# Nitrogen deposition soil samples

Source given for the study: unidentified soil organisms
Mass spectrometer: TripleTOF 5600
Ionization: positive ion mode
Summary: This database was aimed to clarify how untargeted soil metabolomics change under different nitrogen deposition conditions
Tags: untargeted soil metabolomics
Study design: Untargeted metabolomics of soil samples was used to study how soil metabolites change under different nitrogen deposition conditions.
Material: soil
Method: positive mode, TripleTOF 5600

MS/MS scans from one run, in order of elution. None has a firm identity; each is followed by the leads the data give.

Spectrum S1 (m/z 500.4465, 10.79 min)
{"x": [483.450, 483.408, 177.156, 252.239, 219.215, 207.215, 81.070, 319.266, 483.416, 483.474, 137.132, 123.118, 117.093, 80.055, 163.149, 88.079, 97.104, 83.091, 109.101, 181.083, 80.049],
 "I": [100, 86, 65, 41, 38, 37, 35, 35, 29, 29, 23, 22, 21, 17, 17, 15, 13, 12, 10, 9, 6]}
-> Fragments with one fitting formula: 163.149 C12H19+, 123.118 C9H15+, 117.093 C6H13O2+, 81.070 C6H9+. No confident formula. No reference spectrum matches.

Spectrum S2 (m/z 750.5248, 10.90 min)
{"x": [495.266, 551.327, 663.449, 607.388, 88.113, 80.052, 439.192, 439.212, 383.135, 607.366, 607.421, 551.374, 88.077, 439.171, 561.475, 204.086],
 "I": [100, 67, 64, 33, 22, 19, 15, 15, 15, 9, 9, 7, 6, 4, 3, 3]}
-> Fragments with one fitting formula: 88.113 C5H14N+, 88.077 C4H10NO+. No confident formula. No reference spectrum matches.

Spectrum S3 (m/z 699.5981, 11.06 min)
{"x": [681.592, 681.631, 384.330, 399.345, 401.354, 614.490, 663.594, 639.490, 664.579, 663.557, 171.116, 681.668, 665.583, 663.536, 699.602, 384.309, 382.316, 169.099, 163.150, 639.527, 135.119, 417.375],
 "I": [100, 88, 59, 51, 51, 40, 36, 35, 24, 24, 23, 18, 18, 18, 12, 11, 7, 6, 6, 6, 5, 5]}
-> Losses from the precursor: H2O to 681.592. Fragments with one fitting formula: 163.150 C12H19+. No confident formula. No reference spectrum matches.

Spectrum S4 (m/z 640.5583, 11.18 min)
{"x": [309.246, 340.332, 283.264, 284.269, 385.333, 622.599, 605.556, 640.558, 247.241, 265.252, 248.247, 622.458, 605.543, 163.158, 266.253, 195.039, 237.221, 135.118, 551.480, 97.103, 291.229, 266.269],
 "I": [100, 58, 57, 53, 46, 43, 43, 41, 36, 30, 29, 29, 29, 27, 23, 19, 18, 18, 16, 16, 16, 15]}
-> Fragments with one fitting formula: 135.118 C10H15+, 97.103 C7H13+. No confident formula. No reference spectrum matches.

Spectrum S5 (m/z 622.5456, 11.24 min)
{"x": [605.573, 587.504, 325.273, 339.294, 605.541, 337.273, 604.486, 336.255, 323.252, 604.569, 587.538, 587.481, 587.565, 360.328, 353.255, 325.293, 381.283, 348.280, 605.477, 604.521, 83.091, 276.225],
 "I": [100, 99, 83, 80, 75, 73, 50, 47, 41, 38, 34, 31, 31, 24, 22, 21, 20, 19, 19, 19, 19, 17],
 "ion": ["", "C38H67O4+ loss of H2O + NH3", "C20H37O3+", "", "", "C21H37O3+", "", "C20H34NO3+", "", "", "", "", "", "C24H42NO+", "", "C24H37+", "", "", "", "", "", ""]}
-> Best ion formula, uncertain: C38H72NO5+. Likely class: Glycerolipids. Estimated probability 0.75.

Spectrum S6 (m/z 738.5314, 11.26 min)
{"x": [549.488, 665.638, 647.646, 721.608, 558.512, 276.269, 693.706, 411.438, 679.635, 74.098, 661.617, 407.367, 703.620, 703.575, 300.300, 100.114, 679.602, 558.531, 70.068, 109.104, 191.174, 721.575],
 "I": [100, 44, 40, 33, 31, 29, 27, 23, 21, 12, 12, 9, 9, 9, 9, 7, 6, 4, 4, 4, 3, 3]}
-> Best ion formula, uncertain: C38H77NO10P+.

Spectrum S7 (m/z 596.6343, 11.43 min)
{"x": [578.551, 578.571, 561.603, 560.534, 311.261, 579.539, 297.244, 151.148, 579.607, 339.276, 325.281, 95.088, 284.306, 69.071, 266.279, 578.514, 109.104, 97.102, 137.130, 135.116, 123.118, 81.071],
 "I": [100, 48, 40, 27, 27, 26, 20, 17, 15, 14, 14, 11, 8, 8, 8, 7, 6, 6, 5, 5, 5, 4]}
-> Losses from the precursor: NH3 to 579.607. Fragments with one fitting formula: 123.118 C9H15+, 97.102 C7H13+, 69.071 C5H9+. No confident formula. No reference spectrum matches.

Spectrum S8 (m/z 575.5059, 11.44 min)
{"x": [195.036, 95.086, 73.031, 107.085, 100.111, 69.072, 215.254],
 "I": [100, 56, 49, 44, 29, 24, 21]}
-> Best ion formula, uncertain: C37H67O4+.
